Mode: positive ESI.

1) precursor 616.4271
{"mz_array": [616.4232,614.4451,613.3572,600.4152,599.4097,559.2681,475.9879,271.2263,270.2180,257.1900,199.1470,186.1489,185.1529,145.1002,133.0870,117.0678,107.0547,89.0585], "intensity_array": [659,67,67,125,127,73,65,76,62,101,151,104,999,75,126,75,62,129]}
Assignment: Best ion formula, uncertain: C29H62NO12+. Eluted at 5.3 min.
Assigned peaks: 616.4232: C29H62NO12+ (precursor); 271.2263: C16H31O3+; 257.1900: C18H25O+; 199.1470: C15H19+; 186.1489: C10H20NO2+; 185.1529: C11H21O2+; 145.1002: C11H13+

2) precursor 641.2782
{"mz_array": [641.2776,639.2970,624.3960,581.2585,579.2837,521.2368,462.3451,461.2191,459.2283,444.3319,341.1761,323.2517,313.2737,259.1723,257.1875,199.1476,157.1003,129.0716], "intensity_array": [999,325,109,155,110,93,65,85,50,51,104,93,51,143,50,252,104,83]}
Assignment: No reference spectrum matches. Formula: undetermined. Precursor loses C2H4O2 to 581.2585. Low-mass fragments fit 157.1003 C12H13+. Eluted at 5.3 min.

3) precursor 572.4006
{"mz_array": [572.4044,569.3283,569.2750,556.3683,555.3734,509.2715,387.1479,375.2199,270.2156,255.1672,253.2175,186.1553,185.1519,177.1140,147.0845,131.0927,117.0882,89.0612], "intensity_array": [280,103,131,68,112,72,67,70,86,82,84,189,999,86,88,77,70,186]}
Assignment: Best ion formula, uncertain: C27H58NO11+. This spectrum alone may not be enough to confirm it. Eluted at 5.3 min.

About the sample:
Organism or sample type: Homo sapiens
MS platform: maXis
Study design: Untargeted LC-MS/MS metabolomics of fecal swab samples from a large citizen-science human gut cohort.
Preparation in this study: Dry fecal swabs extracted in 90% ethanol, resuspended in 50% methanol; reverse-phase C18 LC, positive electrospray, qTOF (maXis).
Material: feces
Extract: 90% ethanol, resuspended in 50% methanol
Clinical group: unhealthy (not otherwise specified)
Project: AmericanGut3K dataset
